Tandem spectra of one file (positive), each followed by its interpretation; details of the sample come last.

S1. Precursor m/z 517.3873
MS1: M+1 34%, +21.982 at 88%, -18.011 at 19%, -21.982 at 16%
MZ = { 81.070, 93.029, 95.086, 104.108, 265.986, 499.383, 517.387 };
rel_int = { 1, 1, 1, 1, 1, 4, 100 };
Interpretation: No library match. Formula: undetermined. Small ions: 95.086 C7H11+, 81.070 C6H9+. Retention 16.4 min. Energy setting: 32.

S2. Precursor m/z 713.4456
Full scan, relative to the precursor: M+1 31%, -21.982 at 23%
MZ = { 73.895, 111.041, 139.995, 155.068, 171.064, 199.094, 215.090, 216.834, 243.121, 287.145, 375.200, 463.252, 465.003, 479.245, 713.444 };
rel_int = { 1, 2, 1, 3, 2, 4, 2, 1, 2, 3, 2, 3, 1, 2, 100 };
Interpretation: Likely formula C36H66O12 ([M+Na]+, ion C36H66NaO12+). Confidence 0.71. Retention 15.2 min. Energy setting: 32.
Annotated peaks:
- 111.041 C4H8NaO2+
- 155.068 C6H12NaO3+
- 171.064 C6H12NaO4+
- 199.094 C8H16NaO4+
- 243.121 C10H20NaO5+
- 375.200 C16H32NaO8+
- 463.252 C20H40NaO10+
- 479.245 C20H40NaO11+
- 713.444 C36H66NaO12+ (precursor)
Possible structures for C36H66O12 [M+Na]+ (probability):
- 0.39 Octoxynol-11, CC(C)(C)CC(C)(C)c1ccc(OCCOCCOCCOCCOCCOCCOCCOCCOCCOCCOCCO)cc1
- 0.18 CCCCCCCCc1ccc(OCCOCCOCCOCCOCCOCCOCCOCCOCCOCCOCCO)cc1
- 0.43 something else

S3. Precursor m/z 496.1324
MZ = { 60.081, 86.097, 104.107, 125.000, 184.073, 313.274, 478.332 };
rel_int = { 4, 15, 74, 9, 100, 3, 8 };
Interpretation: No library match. Ranked ion formulas (unconfirmed): C22H23N3NaO9+, score 0.47. Small ions: 104.107 C5H14NO+, 86.097 C5H12N+. The spectrum may be mixed. Retention 15.7 min. Energy setting: 32.

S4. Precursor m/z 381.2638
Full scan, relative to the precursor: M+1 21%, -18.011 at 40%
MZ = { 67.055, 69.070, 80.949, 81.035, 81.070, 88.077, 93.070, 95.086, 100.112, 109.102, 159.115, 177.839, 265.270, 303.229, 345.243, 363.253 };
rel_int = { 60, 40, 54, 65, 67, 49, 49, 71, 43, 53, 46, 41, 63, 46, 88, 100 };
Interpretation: Best ion formula, uncertain: C22H37O5+. Confidence 0.84. Retention 15.3 min. Energy setting: 32.
Annotated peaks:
- 67.055 C5H7+
- 69.070 C5H9+
- 81.070 C6H9+
- 93.070 C7H9+
- 95.086 C7H11+
- 109.102 C8H13+
- 345.243 C22H33O3+ loss of 2 H2O
- 363.253 C22H35O4+ loss of H2O
Possible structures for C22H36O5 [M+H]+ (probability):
- 0.10 CC1C=C(CCCCCCCCCCCCC2C(=O)OC(C)C2O)C(=O)O1
- 0.90 something else

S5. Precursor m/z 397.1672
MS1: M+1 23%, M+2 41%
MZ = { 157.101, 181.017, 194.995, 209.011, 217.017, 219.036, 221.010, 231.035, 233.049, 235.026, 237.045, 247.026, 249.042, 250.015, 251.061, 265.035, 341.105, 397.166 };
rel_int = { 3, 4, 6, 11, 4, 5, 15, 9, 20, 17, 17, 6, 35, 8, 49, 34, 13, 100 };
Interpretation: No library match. Formula: undetermined. Mass differences fit C4H8 to 341.105. Small ions: 157.101 C12H13+. Retention 16.0 min. Energy setting: 32.

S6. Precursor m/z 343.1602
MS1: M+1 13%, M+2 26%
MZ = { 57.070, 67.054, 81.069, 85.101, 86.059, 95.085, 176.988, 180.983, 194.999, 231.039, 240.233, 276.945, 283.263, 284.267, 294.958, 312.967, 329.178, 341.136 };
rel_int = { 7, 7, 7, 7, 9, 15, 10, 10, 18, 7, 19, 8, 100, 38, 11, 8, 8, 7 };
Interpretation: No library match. Formula: undetermined. Small ions: 95.085 C7H11+, 85.101 C6H13+, 67.054 C5H7+, 57.070 C4H9+. Retention 16.4 min. Energy setting: 32.

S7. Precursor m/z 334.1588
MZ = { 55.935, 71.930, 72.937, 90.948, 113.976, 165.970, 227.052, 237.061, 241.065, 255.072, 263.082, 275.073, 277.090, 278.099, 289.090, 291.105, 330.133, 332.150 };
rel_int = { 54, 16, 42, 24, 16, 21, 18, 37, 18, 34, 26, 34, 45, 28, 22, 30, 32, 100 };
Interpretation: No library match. Formula: undetermined. The spectrum may be mixed. Retention 16.3 min. Energy setting: 32.

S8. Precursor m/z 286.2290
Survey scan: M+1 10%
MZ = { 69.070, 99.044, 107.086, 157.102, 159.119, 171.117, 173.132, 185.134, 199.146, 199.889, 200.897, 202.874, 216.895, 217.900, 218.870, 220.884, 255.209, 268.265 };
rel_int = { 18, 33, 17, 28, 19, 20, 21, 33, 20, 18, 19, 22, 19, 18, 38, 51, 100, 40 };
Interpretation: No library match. Formula: undetermined. Small ions: 173.132 C13H17+, 171.117 C13H15+, 107.086 C8H11+, 69.070 C5H9+. Retention 16.1 min. Energy setting: 32.

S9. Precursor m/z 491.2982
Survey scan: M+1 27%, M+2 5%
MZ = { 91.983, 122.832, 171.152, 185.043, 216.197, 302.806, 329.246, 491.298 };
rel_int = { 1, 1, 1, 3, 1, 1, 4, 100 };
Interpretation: Best ion formula, uncertain: C26H44NaO7+. This scan alone may not settle the call. Confidence 0.76. Retention 15.7 min. Energy setting: 32.
Annotated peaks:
- 185.043 C6H10NaO5+
- 329.246 C20H34NaO2+
- 491.298 C26H44NaO7+ (precursor)

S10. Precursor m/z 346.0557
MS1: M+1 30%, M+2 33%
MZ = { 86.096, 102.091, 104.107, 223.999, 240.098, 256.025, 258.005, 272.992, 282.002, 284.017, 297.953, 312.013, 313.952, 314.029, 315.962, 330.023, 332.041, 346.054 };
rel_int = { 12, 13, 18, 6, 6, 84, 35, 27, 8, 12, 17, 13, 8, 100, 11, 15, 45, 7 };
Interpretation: Likely metal adduct ion. Confidence 0.56. Retention 15.7 min. Energy setting: 32.

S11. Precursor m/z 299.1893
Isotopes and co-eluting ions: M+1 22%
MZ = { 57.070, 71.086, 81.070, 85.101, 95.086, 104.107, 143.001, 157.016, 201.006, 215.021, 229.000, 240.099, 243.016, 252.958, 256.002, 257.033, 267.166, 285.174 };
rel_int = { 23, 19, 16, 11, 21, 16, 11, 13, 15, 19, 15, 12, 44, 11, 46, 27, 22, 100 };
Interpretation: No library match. Formula: undetermined. Small ions: 104.107 C5H14NO+, 95.086 C7H11+, 85.101 C6H13+, 81.070 C6H9+, 71.086 C5H11+, 57.070 C4H9+. Retention 16.0 min. Energy setting: 32.

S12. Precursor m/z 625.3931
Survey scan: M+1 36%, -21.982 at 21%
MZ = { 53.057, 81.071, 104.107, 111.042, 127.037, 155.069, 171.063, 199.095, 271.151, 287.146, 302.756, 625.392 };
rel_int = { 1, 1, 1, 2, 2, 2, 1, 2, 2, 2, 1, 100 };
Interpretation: Likely formula C32H58O10 ([M+Na]+, ion C32H58NaO10+). Class: Benzene and substituted derivatives. This scan alone may not settle the call. Confidence 0.89. Retention 15.1 min. Energy setting: 32.
Annotated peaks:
- 81.071 C6H9+
- 111.042 C4H8NaO2+
- 127.037 C4H8NaO3+
- 171.063 C6H12NaO4+
- 199.095 C8H16NaO4+
- 287.146 C12H24NaO6+
- 625.392 C32H58NaO10+ (precursor)
Possible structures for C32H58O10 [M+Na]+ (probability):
- 0.39 Igepal CA, CC(C)(C)CC(C)(C)c1ccc(OCCOCCOCCOCCOCCOCCOCCOCCOCCO)cc1
- 0.03 CCCCCCCCc1ccccc1OCCOCCOCCOCCOCCOCCOCCOCCOCCO
- 0.58 something else

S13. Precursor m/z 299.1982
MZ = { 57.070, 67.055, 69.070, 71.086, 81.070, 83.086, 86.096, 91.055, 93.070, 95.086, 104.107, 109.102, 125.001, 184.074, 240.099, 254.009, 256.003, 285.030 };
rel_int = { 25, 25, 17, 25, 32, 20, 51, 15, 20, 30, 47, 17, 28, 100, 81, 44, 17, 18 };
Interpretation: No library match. Formula: undetermined. Small ions: 109.102 C8H13+, 104.107 C5H14NO+, 95.086 C7H11+, 93.070 C7H9+, 91.055 C7H7+, 86.096 C5H12N+, 83.086 C6H11+, 81.070 C6H9+, 71.086 C5H11+, 69.070 C5H9+, 67.055 C5H7+, 57.070 C4H9+. The spectrum may be mixed. Retention 15.7 min. Energy setting: 32.

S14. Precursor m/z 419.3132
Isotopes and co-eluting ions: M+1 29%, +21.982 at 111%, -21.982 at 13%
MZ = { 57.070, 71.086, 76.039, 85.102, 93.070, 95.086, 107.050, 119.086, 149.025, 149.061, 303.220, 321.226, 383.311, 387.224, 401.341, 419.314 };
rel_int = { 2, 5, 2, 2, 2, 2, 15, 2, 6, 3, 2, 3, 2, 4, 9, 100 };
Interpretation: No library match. Formula: undetermined. Small ions: 119.086 C9H11+, 107.050 C7H7O+, 95.086 C7H11+, 93.070 C7H9+, 85.102 C6H13+, 76.039 C2H6NO2+, 71.086 C5H11+, 57.070 C4H9+. Retention 16.3 min. Energy setting: 32.

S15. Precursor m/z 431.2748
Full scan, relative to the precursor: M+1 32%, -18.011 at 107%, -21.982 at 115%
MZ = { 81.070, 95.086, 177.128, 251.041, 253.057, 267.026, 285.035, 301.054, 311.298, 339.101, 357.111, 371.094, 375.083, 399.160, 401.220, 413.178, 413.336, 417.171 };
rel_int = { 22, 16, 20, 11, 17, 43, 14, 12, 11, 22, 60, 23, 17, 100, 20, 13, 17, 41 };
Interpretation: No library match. Formula: undetermined. Small ions: 95.086 C7H11+, 81.070 C6H9+. Retention 16.0 min. Energy setting: 32.

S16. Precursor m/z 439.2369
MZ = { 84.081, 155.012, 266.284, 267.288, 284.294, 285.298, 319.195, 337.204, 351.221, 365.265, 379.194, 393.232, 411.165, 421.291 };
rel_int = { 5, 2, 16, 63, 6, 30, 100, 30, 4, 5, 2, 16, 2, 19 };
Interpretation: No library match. Formula: undetermined. Small ions: 84.081 C5H10N+. The spectrum may be mixed. Retention 16.0 min. Energy setting: 32.

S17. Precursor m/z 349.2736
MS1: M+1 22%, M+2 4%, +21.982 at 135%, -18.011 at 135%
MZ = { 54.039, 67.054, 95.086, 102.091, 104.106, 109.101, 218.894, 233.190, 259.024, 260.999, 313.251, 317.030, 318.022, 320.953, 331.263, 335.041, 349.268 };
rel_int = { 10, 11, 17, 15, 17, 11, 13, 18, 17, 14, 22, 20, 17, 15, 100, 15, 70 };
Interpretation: Best ion formula, uncertain: C22H37O3+. Retention 15.6 min. Energy setting: 32.

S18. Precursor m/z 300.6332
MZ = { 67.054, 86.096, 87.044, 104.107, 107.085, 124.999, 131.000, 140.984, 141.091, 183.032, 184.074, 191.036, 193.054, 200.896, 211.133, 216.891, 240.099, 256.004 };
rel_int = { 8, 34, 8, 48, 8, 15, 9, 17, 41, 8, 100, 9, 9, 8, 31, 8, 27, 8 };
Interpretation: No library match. Formula: undetermined. Small ions: 87.044 C4H7O2+, 86.096 C5H12N+, 67.054 C5H7+. The spectrum may be mixed. Retention 15.4 min. Energy setting: 32.

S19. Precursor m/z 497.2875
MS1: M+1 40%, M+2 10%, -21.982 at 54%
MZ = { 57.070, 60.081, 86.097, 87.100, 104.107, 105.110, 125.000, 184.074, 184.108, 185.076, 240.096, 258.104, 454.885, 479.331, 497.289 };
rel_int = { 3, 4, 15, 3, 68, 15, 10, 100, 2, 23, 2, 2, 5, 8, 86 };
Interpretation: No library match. Formula: undetermined. Small ions: 104.107 C5H14NO+, 86.097 C5H12N+. Retention 15.9 min. Energy setting: 32.

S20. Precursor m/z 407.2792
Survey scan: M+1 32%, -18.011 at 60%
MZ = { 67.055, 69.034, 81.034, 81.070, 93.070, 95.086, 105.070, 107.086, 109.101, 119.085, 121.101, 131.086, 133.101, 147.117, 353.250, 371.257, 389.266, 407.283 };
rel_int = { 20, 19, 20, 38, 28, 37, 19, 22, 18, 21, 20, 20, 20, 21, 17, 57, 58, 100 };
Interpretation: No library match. Formula: undetermined. Mass differences fit 2 H2O to 371.257. Small ions: 147.117 C11H15+, 131.086 C10H11+, 121.101 C9H13+, 109.101 C8H13+, 107.086 C8H11+, 105.070 C8H9+, 95.086 C7H11+, 93.070 C7H9+, 81.070 C6H9+, 81.034 C5H5O+, 69.034 C4H5O+, 67.055 C5H7+. Retention 15.6 min. Energy setting: 32.

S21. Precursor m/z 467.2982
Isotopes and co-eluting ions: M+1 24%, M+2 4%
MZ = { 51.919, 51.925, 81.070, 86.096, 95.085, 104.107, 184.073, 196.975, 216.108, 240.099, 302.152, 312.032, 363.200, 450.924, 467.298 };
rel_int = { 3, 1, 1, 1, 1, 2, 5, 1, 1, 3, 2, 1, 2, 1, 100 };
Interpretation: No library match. Formula: undetermined. Small ions: 104.107 C5H14NO+, 95.085 C7H11+, 86.096 C5H12N+, 81.070 C6H9+. Retention 16.0 min. Energy setting: 32.

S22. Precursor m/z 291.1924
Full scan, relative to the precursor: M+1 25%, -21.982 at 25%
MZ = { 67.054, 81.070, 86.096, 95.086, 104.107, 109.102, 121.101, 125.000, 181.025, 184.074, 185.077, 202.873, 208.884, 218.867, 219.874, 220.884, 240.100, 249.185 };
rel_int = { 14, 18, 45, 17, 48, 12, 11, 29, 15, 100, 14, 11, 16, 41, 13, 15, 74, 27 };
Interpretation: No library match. Formula: undetermined. Small ions: 121.101 C9H13+, 104.107 C5H14NO+, 95.086 C7H11+, 86.096 C5H12N+, 81.070 C6H9+, 67.054 C5H7+. Retention 15.3 min. Energy setting: 32.

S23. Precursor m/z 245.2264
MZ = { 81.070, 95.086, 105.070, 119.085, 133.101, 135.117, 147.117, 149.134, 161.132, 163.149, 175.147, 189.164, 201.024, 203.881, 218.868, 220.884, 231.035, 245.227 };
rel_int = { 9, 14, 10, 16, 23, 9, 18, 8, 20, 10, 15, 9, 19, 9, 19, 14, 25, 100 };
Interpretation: Ion formula C18H29+; adduct and structure open. This ion alone may not settle the call. Confidence 0.98. The spectrum may be mixed. Retention 16.4 min. Energy setting: 32.
Annotated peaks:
- 81.070 C6H9+
- 95.086 C7H11+
- 105.070 C8H9+
- 119.085 C9H11+
- 133.101 C10H13+
- 135.117 C10H15+
- 147.117 C11H15+ loss of C7H14
- 161.132 C12H17+ loss of C6H12
- 163.149 C12H19+ loss of C6H10
- 175.147 C13H19+ loss of C5H10
- 189.164 C14H21+ loss of C4H8
- 245.227 C18H29+ (precursor)

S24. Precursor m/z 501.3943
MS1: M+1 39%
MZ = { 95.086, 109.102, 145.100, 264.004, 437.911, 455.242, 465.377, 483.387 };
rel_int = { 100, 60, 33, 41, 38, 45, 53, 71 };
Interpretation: Best ion formula, uncertain: C32H53O4+. Retention 16.1 min. Energy setting: 32.

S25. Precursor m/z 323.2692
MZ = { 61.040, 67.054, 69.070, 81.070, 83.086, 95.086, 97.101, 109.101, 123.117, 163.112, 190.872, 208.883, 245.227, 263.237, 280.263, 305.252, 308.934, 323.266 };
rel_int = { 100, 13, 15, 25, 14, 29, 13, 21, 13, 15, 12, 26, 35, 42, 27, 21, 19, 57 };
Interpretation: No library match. Ranked ion formulas (unconfirmed): C19H35N2O2+, score 0.61. Top candidate: [M+H]+ of C19H34N2O2. If C19H35N2O2+: main product ions: 280.263 C18H34NO+, 263.237 C18H31O+, 245.227 C18H29+, 163.112 C11H15O+, 123.117 C9H15+, 109.101 C8H13+, 97.101 C7H13+, 95.086 C7H11+, 83.086 C6H11+, 81.070 C6H9+, 69.070 C5H9+, 67.054 C5H7+. The spectrum may be mixed. Retention 16.0 min. Energy setting: 32.

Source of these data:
Species: Homo sapiens
Mass spectrometer: Thermo Q Exactive HF-X Orbitrap
Run type: standard
Material: NIST SRM 1950 blood plasma
This injection: chromatography: Reversed phase; Acquity UPLC HSS T3 C18 (100 x 2.1mm, 1.8um)
Project: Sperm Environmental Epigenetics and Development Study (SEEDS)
